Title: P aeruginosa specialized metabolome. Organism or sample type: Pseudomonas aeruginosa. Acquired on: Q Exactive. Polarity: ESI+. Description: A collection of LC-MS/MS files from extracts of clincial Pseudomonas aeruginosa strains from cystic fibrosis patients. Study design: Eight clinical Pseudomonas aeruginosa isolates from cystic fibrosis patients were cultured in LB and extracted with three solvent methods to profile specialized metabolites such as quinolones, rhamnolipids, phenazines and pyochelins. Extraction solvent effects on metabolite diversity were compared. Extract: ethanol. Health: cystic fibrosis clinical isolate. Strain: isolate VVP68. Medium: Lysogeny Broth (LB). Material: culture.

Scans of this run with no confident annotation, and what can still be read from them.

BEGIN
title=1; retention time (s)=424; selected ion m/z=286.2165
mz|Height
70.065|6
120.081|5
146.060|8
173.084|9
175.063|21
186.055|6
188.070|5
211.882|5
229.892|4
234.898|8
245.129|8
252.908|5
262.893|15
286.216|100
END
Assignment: Ion formula C19H28NO+; adduct and structure open. This scan alone may not settle the call.

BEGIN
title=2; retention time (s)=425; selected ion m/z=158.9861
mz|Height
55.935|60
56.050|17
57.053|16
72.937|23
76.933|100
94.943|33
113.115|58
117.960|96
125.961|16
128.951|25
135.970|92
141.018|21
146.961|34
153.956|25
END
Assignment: Likely inorganic or metal-containing ion.

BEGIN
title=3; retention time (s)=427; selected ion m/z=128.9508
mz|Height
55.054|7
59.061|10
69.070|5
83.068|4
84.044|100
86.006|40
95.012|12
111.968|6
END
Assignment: No formula scored well. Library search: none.

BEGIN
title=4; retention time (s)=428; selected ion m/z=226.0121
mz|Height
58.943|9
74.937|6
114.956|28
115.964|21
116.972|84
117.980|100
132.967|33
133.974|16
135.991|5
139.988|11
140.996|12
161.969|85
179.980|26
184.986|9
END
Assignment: Likely inorganic or metal-containing ion.

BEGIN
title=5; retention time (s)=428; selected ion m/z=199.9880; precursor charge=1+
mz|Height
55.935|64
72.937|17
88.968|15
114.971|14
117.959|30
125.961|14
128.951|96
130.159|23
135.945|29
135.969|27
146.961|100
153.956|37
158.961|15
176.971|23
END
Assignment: Likely inorganic or metal-containing ion.

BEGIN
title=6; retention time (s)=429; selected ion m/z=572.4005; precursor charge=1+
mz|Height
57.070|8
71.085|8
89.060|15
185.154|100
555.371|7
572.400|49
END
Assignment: [M+NH4]+ of C27H54O11, probably CCCCCCCCC(=O)OCCOCCOCCOCCOCCOCCOCCOCCOCCO. Likely class: Fatty Acyls.
Fragment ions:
- 57.070 C4H9+ (piece *CCCC)
- 71.085 C5H11+ (piece *CCCCC)
- 89.060 C4H9O2+ (piece *CCOCCO)
- 185.154 C11H21O2+ (piece *CCOC(=O)CCCCCCCC)
- 572.400 precursor
Possible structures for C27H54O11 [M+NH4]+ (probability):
- CCCCCCCCC(=O)OCCOCCOCCOCCOCCOCCOCCOCCOCCO, p=0.71
- something else, p=0.29

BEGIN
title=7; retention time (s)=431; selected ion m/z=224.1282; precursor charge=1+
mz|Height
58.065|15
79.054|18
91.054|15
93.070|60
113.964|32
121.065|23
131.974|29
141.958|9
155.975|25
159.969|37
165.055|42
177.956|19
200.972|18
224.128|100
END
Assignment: Best ion formula, uncertain: C12H18NO3+.

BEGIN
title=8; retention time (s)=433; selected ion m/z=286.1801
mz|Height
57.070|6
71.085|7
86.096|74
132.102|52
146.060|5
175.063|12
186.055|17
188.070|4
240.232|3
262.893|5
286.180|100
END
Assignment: Best ion formula, uncertain: C18H24NO2+.
Fragment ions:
- 57.070 C4H9+
- 71.085 C5H11+
- 86.096 C5H12N+
- 132.102 C6H14NO2+ (loss of C12H10)
- 146.060 C9H8NO+ (loss of C9H16O)
- 175.063 C10H9NO2+•
- 186.055 C11H8NO2+ (loss of C7H16)
- 188.070 C11H10NO2+ (loss of C7H14)
- 286.180 precursor
Possible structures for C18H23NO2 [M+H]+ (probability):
- CCCCCCCC=Cc1[nH]c2ccccc2c(=O)c1O (in silico), p=0.09
- 1-hydroxy-2-(non-1-en-1-yl)quinolin-4-one, CCCCCCCC=Cc1cc(=O)c2ccccc2n1O, p=0.05
- 3-(3-cyclohexylpropyl)-4-hydroxy-1H-quinolin-2-one, O=c1[nH]c2ccccc2c(O)c1CCCC1CCCCC1, p=0.04
- something else, p=0.82

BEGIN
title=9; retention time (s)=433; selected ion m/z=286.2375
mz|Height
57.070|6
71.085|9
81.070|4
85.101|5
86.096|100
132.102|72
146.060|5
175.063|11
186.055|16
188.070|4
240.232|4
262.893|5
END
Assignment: Tentatively 2-(decanoylamino)hexanoic acid, CCCCCCCCCC(=O)NC(CCCC)C(=O)O or a related isomer (C16H31NO3, [M+H]+). Likely class: Carboxylic acids and derivatives.
Fragment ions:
- 57.070 C4H9+
- 71.085 C5H11+
- 81.070 C6H9+
- 85.101 C6H13+
- 86.096 C5H12N+
- 132.102 C6H14NO2+ (loss of C10H18O)
- 240.232 C15H30NO+ (loss of CH2O2)
Possible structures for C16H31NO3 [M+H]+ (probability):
- Leu-C10:0, CCCCCCCCCC(=O)NC(CC(C)C)C(=O)O, p=0.30
- 2-(decanoylamino)hexanoic acid, CCCCCCCCCC(=O)NC(CCCC)C(=O)O, p=0.04
- 2-(decanoylamino)-3-methylpentanoic acid, CCCCCCCCCC(=O)NC(C(=O)O)C(C)CC (in silico), p=0.03
- something else, p=0.63

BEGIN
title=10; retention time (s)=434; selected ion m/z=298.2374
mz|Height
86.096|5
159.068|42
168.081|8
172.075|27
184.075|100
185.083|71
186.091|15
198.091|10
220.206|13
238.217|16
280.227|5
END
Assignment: Neutral losses: C2H4O2 to 238.217. By mass alone: 86.096 C5H12N+. No formula scored well. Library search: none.

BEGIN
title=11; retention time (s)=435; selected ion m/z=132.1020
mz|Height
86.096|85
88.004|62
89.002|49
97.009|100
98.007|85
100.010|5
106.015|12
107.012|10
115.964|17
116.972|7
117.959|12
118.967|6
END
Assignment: Ion formula C6H14NO2+; adduct and structure open. Possibly formed in the source. Much of the strong signal is not assigned to this ion.

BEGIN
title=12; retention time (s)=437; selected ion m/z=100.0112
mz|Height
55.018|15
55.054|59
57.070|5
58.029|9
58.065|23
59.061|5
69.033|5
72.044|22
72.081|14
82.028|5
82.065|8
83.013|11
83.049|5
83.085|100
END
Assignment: No formula scored well. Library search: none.

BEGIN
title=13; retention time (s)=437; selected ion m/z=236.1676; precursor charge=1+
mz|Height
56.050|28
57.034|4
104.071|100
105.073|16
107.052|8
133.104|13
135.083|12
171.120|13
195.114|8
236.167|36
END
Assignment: Ranked ion formulas (unconfirmed): C11H26NO2S+ (82% of fragment height). The first would be C11H25NO2S as [M+H]+. If C11H26NO2S+: peaks explained: 171.120 C10H19S+, 135.083 C6H15OS+, 133.104 C7H17S+, 107.052 C4H11OS+, 104.071 C4H10NO2+, 57.034 C3H5O+, 56.050 C3H6N+. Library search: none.

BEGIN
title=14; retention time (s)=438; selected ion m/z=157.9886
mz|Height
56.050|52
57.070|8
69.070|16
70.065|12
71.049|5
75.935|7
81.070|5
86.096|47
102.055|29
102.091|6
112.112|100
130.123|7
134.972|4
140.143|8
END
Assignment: No formula scored well. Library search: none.

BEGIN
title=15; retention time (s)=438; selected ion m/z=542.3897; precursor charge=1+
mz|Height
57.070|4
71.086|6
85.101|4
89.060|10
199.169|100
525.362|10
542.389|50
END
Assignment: [M+NH4]+ of C26H52O10, probably CCCCCCCCCC(=O)OCCOCCOCCOCCOCCOCCOCCOCCO. Likely class: Fatty Acyls.
Fragment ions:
- 57.070 C4H9+ (piece *CCCC)
- 71.086 C5H11+ (piece *CCCCC)
- 85.101 C6H13+ (piece *CCCCCC)
- 89.060 C4H9O2+ (piece *CCOCCO)
- 199.169 C12H23O2+ (piece *CCOC(=O)CCCCCCCCC)
- 525.362 C26H53O10+ (loss of NH3)
- 542.389 precursor
Possible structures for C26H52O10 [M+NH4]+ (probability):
- CCCCCCCCCC(=O)OCCOCCOCCOCCOCCOCCOCCOCCO, p=0.70
- something else, p=0.30

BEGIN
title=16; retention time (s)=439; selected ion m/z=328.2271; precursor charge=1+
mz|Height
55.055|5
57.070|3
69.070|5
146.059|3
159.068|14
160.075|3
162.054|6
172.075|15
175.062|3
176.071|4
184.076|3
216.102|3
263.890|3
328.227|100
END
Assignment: Ion C21H30NO2+, likely [M+H]+ of C21H29NO2; structure open. Likely class: Quinolines and derivatives.
Fragment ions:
- 55.055 C4H7+
- 57.070 C4H9+
- 69.070 C5H9+
- 146.059 C9H8NO+ (loss of C12H22O)
- 159.068 C10H9NO+•
- 160.075 C10H10NO+ (loss of C11H20O)
- 162.054 C9H8NO2+ (loss of C12H22)
- 172.075 C11H10NO+ (loss of C10H20O)
- 175.062 C10H9NO2+•
- 176.071 C10H10NO2+ (loss of C11H20)
- 184.076 C12H10NO+ (loss of C9H20O)
- 216.102 C13H14NO2+ (loss of C8H16)
- 328.227 precursor
Possible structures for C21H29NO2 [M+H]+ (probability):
- CCCCCCCCCCC=Cc1cc(=O)c2ccccc2n1O (in silico), p=0.06
- 1-hydroxy-3-methyl-2-[(E)-undec-2-enyl]quinolin-4-one, CCCCCCCCC=CCc1c(C)c(=O)c2ccccc2n1O, p=0.05
- something else, p=0.89

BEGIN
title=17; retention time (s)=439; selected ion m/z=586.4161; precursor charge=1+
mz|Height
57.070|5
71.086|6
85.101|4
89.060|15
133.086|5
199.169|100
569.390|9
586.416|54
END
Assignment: [M+NH4]+ of C28H56O11, probably CCCCCCCCCC(=O)OCCOCCOCCOCCOCCOCCOCCOCCOCCO. Likely class: Fatty Acyls.
Fragment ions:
- 57.070 C4H9+ (piece *CCCC)
- 71.086 C5H11+ (piece *CCCCC)
- 85.101 C6H13+ (piece *CCCCCC)
- 89.060 C4H9O2+ (piece *CCOCCO)
- 133.086 C6H13O3+ (piece *CCOCCOCCO)
- 199.169 C12H23O2+ (piece *CCOC(=O)CCCCCCCCC)
- 569.390 C28H57O11+ (loss of NH3)
- 586.416 precursor
Possible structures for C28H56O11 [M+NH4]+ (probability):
- CCCCCCCCCC(=O)OCCOCCOCCOCCOCCOCCOCCOCCOCCO, p=0.71
- something else, p=0.29

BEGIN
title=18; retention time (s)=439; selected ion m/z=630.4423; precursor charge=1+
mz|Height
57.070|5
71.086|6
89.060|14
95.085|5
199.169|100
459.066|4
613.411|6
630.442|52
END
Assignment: [M+NH4]+ of C30H60O12, probably CCCCCCCCCC(=O)OCCOCCOCCOCCOCCOCCOCCOCCOCCOCCO. Likely class: Fatty Acyls.
Fragment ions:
- 57.070 C4H9+ (piece *CCCC)
- 71.086 C5H11+ (piece *CCCCC)
- 89.060 C4H9O2+ (piece *CCOCCO)
- 95.085 C7H11+
- 199.169 C12H23O2+ (piece *CCOC(=O)CCCCCCCCC)
- 630.442 precursor
Possible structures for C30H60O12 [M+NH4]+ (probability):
- CCCCCCCCCC(=O)OCCOCCOCCOCCOCCOCCOCCOCCOCCOCCO, p=0.72
- something else, p=0.28

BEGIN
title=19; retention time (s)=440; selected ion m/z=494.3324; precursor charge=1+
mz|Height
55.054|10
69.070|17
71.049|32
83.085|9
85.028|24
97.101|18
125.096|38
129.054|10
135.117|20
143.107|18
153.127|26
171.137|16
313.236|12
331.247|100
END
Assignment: Tentatively CCCCCCCCCC(CC(=O)O)OC(=O)CC(CCC)OC1OC(C)C(O)C(O)C1O or a related isomer (C24H44O9, [M+NH4]+).
Fragment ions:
- 55.054 C4H7+
- 69.070 C5H9+
- 71.049 C4H7O+
- 83.085 C6H11+
- 85.028 C4H5O2+
- 97.101 C7H13+
- 125.096 C8H13O+
- 129.054 C6H9O3+
- 135.117 C10H15+
- 143.107 C8H15O2+
- 153.127 C10H17O+
- 171.137 C10H19O2+
- 313.236 C18H33O4+ (loss of C6H15NO5)
- 331.247 C18H35O5+ (loss of C6H13NO4)

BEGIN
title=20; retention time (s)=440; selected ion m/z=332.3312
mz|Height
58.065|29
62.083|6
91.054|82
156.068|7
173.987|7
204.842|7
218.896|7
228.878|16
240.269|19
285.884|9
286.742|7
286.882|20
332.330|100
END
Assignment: [M]+ of C23H42N; probably Benzyl-dimethyl-tetradecylammonium, CCCCCCCCCCCCCC[N+](C)(C)Cc1ccccc1 or a near isomer. Likely class: Benzene and substituted derivatives. This scan alone may not settle the call.
Fragment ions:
- 58.065 C3H8N+
- 91.054 C7H7+
- 240.269 C16H34N+ (loss of C7H8)
- 332.330 precursor
Possible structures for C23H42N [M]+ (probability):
- Benzyl-dimethyl-tetradecylammonium, CCCCCCCCCCCCCC[N+](C)(C)Cc1ccccc1, p=0.90
- something else, p=0.10

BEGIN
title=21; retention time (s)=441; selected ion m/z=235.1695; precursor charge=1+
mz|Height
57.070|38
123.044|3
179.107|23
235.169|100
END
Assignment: [M+H]+ of C15H22O2, probably 3,5-Ditert-butyl-4-hydroxybenzaldehyde, CC(C)(C)c1cc(C=O)cc(C(C)(C)C)c1O.
Fragment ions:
- 57.070 C4H9+ (piece *C(C)(C)C)
- 123.044 C7H7O2+ (loss of C8H16)
- 179.107 C11H15O2+ (piece *c1cc(C=O)cc(C(C)(C)C)c1O)
- 235.169 precursor
Possible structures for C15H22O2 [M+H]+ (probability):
- 3,5-Ditert-butyl-4-hydroxybenzaldehyde, CC(C)(C)c1cc(C=O)cc(C(C)(C)C)c1O, p=0.88
- 3,5-Di-tert-butylsalicylaldehyde, CC(C)(C)c1cc(C=O)c(O)c(C(C)(C)C)c1, p=0.06
- something else, p=0.06

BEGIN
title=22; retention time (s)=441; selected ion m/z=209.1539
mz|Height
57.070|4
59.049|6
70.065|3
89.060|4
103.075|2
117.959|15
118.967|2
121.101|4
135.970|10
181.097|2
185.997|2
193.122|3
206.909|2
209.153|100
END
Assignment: By mass alone: 121.101 C9H13+, 103.075 C5H11O2+, 89.060 C4H9O2+, 59.049 C3H7O+, 57.070 C4H9+. Often a marker: 89.060 (polyethylene glycol unit); isomers are possible. No formula scored well. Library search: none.

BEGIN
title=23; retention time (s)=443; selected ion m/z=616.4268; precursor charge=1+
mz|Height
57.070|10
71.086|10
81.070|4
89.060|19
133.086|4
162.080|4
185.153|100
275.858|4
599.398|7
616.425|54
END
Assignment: [M+NH4]+ of C29H58O12; best candidate, uncertain: CCCCCCCCC(=O)OCCOCCOCCOCCOCCOCCOCCOCCOCCOCCO. Likely class: Fatty Acyls.
Fragment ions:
- 57.070 C4H9+
- 71.086 C5H11+
- 81.070 C6H9+
- 89.060 C4H9O2+
- 133.086 C6H13O3+
- 185.153 C11H21O2+
- 616.425 precursor
Possible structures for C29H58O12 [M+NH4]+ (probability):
- CCCCCCCCC(=O)OCCOCCOCCOCCOCCOCCOCCOCCOCCOCCO, p=0.68
- something else, p=0.32

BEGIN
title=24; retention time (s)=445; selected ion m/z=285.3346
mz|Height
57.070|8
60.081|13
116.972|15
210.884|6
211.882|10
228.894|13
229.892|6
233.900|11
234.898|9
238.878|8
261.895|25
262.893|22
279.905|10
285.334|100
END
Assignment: Likely inorganic or metal-containing ion. This scan alone may not settle the call.

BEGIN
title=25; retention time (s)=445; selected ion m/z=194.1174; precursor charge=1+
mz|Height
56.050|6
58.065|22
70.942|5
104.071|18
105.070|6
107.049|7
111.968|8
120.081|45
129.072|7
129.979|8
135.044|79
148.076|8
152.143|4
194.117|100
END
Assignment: [M]+ of C11H16NO2; best candidate, uncertain: (4-carboxyphenyl)methyl-trimethylazanium, C[N+](C)(C)Cc1ccc(C(=O)O)cc1.
Fragment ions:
- 56.050 C3H6N+ (loss of C8H10O2)
- 58.065 C3H8N+ (loss of C8H8O2)
- 104.071 C4H10NO2+ (loss of C7H6)
- 105.070 C8H9+ (loss of C3H7NO2)
- 107.049 C7H7O+ (loss of C4H9NO)
- 120.081 C8H10N+ (loss of C3H6O2)
- 135.044 C8H7O2+ (loss of C3H9N)
- 148.076 C9H10NO+ (loss of C2H6O)
- 194.117 precursor
Possible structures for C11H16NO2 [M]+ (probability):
- (4-carboxyphenyl)methyl-trimethylazanium, C[N+](C)(C)Cc1ccc(C(=O)O)cc1, p=0.52
- (3-carboxyphenyl)methyl-trimethylazanium, C[N+](C)(C)Cc1cccc(C(=O)O)c1, p=0.06
- something else, p=0.42

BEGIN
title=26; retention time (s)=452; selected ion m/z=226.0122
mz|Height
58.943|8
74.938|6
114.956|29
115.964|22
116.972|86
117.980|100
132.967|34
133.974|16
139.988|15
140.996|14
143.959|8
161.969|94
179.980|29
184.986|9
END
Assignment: Likely inorganic or metal-containing ion.

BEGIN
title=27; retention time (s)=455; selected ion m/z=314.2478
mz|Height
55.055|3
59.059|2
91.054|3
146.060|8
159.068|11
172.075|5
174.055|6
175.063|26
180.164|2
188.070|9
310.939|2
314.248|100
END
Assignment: Best ion formula, uncertain: C21H32NO+. This scan alone may not settle the call.

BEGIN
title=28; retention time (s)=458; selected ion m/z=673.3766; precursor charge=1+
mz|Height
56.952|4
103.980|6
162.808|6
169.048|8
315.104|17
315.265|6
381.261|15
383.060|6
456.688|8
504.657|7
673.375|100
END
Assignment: Ion C32H58NaO13+, likely [M+Na]+ of C32H58O13; structure open. This scan alone may not settle the call.
Fragment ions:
- 169.048 C6H10NaO4+
- 315.104 C12H20NaO8+
- 315.265 C20H36NaO+
- 381.261 C20H38NaO5+
- 673.375 precursor
Possible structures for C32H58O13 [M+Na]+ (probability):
- Rha-Rha-C10-C10, CCCCCCCC(CC(=O)O)OC(=O)CC(CCCCCCC)OC1OC(C)C(O)C(O)C1OC1OC(C)C(O)C(O)C1O, p=0.19
- CCCCCCCC(CC(=O)O)OC(=O)CC(CCCCCCC)OC1OC(C)C(O)C(OC2OC(C)C(O)C(O)C2O)C1O, p=0.13
- CCCCCCCC(CC(=O)O)OC(=O)CC(CCCCCCC)OC1OC(C)C(O)C(O)C1(O)C1OC(C)C(O)C(O)C1O, p=0.03
- something else, p=0.65

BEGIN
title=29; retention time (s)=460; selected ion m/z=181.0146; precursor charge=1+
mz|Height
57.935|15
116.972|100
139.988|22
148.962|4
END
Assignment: Likely inorganic or metal-containing ion.
